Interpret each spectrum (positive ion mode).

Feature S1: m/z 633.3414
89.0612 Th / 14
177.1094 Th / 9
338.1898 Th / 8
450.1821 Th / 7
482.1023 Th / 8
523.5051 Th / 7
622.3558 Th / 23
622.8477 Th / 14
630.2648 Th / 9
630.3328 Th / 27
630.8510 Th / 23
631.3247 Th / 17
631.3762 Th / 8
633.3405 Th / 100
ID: No confident formula. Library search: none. It comes off at 196 s.

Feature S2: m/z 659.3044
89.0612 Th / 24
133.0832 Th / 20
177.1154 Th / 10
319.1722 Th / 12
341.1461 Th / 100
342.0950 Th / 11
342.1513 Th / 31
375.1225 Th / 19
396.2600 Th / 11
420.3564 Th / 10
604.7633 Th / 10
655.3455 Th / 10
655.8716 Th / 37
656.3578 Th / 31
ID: Tentative composition C34H44N4NaO8+. Another ion of the same compound would help confirm this. It comes off at 198 s.

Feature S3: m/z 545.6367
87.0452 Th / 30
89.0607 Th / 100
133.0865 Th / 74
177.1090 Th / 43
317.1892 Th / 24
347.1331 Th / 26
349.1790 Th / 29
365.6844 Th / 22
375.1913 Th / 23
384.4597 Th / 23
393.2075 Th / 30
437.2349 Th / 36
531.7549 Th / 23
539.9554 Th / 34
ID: Low-mass fragments fit 89.0607 C4H9O2+, 87.0452 C4H7O2+. Commonly read as 89.0607 (polyethylene glycol unit), though other structures fit. No confident formula. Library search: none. It comes off at 210 s.

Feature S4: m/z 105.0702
77.0396 Th / 5 = C6H5+
95.0500 Th / 3
105.0695 Th / 100 = precursor
ID: Tentative composition C8H9+. It comes off at 45 s.

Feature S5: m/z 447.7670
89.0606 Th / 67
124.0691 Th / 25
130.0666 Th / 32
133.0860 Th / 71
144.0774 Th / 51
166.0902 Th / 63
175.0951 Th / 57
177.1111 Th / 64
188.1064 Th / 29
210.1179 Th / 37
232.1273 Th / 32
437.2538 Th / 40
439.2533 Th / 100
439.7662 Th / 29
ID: Low-mass fragments fit 89.0606 C4H9O2+. Commonly read as 89.0606 (polyethylene glycol unit), though other structures fit. No confident formula. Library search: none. It comes off at 190 s.

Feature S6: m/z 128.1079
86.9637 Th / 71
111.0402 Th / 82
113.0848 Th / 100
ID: Tentative composition C7H14NO+. It comes off at 107 s.

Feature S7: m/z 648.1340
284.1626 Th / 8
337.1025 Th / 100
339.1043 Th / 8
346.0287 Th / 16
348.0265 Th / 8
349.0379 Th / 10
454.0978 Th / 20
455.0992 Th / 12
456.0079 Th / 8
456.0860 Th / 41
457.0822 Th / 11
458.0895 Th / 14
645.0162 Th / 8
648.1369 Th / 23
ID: Ranked ion formulas (unconfirmed): C24H30N3O16S+ 0.11; C32H26NO14+ 0.10. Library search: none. It comes off at 308 s.

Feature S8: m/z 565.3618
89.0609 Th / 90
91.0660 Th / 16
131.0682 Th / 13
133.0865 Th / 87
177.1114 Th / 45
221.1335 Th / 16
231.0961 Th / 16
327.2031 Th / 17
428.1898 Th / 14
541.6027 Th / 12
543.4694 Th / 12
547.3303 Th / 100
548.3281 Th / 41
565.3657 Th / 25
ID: Low-mass fragments fit 89.0609 C4H9O2+. Commonly read as 89.0609 (polyethylene glycol unit), though other structures fit. No confident formula. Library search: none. It comes off at 164 s.

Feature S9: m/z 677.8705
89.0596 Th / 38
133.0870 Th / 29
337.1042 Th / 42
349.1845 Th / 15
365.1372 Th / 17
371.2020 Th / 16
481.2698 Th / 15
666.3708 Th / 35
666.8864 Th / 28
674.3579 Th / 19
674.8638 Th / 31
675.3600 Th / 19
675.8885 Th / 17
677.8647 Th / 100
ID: Low-mass fragments fit 89.0596 C4H9O2+. Commonly read as 89.0596 (polyethylene glycol unit), though other structures fit. No confident formula. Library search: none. It comes off at 199 s.

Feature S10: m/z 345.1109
97.0545 Th / 9
105.0336 Th / 18 = C7H5O+
134.0381 Th / 12
145.0273 Th / 19 = C9H5O2+
163.0795 Th / 26 = C7H15O2S+
164.0853 Th / 9
170.9988 Th / 10
177.0550 Th / 100 = C10H9O3+
248.1165 Th / 10
249.9630 Th / 9
257.0121 Th / 14 = C10H9O6S+
265.1561 Th / 29 = C14H21N2O3+
330.0863 Th / 10
345.1153 Th / 32 = precursor
ID: Ion C14H21N2O6S+, likely [M+H]+ of C14H20N2O6S; structure open. It comes off at 81 s.
Ranked candidates for C14H20N2O6S [M+H]+: COc1cc(C=CC(O)=NCCCCN)ccc1OS(=O)(=O)O (7%); COc1ccc(C=CC(=O)NCCCCN)cc1OS(=O)(=O)O (in silico) (6%); other (87%)

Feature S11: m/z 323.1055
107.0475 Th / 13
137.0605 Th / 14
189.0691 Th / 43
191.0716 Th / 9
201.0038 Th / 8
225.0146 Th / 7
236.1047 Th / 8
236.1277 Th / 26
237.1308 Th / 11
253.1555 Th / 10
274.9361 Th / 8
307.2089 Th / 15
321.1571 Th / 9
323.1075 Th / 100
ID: Ion formula C15H19N2O4S+; adduct and structure open. This scan alone may not settle the call. It comes off at 37 s.

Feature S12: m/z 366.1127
114.0358 Th / 12
115.0414 Th / 7
160.0420 Th / 100 = C6H10NO2S+
162.0576 Th / 12 = C6H12NO2S+
180.0695 Th / 6 = C6H14NO3S+
210.0056 Th / 8
236.0475 Th / 8 = C10H10N3O2S+
262.0700 Th / 7 = C13H12NO5+
282.0236 Th / 12
307.1060 Th / 12
336.1288 Th / 7
337.1497 Th / 6
347.0332 Th / 8
364.1426 Th / 8
ID: Tentative composition C16H20N3O5S+. It comes off at 88 s.

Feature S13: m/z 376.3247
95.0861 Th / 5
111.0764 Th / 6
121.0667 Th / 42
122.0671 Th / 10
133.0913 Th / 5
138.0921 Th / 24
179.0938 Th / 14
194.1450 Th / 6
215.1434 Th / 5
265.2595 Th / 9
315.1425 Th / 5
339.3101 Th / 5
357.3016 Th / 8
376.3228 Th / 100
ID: Tentative composition C24H42NO2+. This scan alone may not settle the call. It comes off at 432 s.

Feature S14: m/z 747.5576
201.1642 Th / 22 = C15H21+
241.1952 Th / 8 = C18H25+
247.1665 Th / 9
275.1978 Th / 11
355.2672 Th / 68
356.2644 Th / 22
357.2796 Th / 100 = C24H37O2+
358.2800 Th / 21
373.2764 Th / 26 = C24H37O3+
664.0457 Th / 11
711.5320 Th / 44 = C48H71O4+
712.5451 Th / 11
729.5496 Th / 40 = C48H73O5+
730.5509 Th / 15
ID: Tentative composition C48H75O6+. It comes off at 402 s.

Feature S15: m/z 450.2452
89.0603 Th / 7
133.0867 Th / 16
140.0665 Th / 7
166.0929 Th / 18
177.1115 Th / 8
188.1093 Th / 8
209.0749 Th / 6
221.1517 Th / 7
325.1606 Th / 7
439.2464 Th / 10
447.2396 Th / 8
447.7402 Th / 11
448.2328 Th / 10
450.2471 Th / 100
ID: Low-mass fragments fit 133.0867 C6H13O3+, 89.0603 C4H9O2+. Commonly read as 133.0867 (polyethylene glycol unit), 89.0603 (polyethylene glycol unit), though other structures fit. No confident formula. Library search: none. It comes off at 190 s.

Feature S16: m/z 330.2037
110.0721 Th / 13
125.1057 Th / 10
127.0478 Th / 11
149.0586 Th / 100
191.1453 Th / 11
207.0137 Th / 12
209.1357 Th / 10
210.1408 Th / 14
215.1391 Th / 20 = C13H20NaO+
248.1068 Th / 13
259.0924 Th / 12
267.1306 Th / 11
284.9754 Th / 11
295.1479 Th / 10
ID: Tentative composition C18H29NNaO3+. It comes off at 143 s.

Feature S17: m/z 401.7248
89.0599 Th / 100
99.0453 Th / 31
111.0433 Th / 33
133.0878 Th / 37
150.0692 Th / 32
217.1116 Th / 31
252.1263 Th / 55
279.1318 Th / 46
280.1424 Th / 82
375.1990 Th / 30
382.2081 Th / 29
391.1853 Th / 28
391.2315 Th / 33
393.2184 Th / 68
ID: Low-mass fragments fit 99.0453 C5H7O2+, 89.0599 C4H9O2+. Commonly read as 89.0599 (polyethylene glycol unit), though other structures fit. No confident formula. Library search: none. It comes off at 180 s.

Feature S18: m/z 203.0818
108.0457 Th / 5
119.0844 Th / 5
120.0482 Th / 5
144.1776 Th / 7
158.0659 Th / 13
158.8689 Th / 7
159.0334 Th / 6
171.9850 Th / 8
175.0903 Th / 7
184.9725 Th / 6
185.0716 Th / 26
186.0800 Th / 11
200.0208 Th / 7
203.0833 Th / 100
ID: Ion C11H11N2O2+, likely [M+H]+ of C11H10N2O2; structure open. It comes off at 132 s.

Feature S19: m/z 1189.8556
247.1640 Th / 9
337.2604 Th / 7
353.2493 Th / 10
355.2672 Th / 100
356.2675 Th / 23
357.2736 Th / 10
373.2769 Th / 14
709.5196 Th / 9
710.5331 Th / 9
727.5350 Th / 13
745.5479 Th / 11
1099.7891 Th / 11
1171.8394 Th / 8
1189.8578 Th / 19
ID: Tentative composition C72H117O13+. Some main peaks are unassigned, so the spectrum may be mixed. It comes off at 417 s.

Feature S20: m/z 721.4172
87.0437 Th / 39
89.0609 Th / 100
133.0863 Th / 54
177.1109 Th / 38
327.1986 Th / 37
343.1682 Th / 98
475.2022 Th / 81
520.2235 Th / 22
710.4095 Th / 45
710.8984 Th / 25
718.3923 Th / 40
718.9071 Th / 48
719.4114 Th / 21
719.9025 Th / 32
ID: Low-mass fragments fit 89.0609 C4H9O2+, 87.0437 C4H7O2+. Commonly read as 89.0609 (polyethylene glycol unit), though other structures fit. No confident formula. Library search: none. It comes off at 205 s.

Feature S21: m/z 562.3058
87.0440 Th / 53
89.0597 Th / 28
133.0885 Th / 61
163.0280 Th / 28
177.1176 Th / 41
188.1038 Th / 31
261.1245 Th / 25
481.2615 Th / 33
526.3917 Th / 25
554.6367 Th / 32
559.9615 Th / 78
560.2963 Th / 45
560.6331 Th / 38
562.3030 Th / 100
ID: Low-mass fragments fit 89.0597 C4H9O2+, 87.0440 C4H7O2+. Commonly read as 89.0597 (polyethylene glycol unit), though other structures fit. No confident formula. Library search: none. It comes off at 212 s.

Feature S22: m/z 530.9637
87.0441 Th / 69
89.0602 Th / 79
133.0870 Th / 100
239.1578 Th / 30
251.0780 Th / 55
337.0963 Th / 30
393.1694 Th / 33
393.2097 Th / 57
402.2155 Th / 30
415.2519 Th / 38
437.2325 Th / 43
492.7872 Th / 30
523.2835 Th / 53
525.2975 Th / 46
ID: Low-mass fragments fit 89.0602 C4H9O2+, 87.0441 C4H7O2+. Commonly read as 89.0602 (polyethylene glycol unit), though other structures fit. No confident formula. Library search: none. It comes off at 208 s.

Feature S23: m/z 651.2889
177.0614 Th / 6 = C4H9N4O4+
204.0891 Th / 16
335.0908 Th / 9
337.1064 Th / 100
338.1068 Th / 18
339.1166 Th / 9
367.1190 Th / 11 = C21H19O6+
399.0553 Th / 6 = C16H15O12+
401.2030 Th / 6
528.5573 Th / 6
577.9900 Th / 6
642.8223 Th / 6
648.0327 Th / 8
649.0370 Th / 7
ID: Tentative composition C30H43N4O12+. It comes off at 221 s.

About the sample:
Organism or sample type: Homo sapiens
Instrument: impact
Time: day 2
Method: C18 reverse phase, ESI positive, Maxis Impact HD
Extract: ethanol-water (9:1)
Clinical group: healthy
Material: feces
Title: Malawi Legume Study
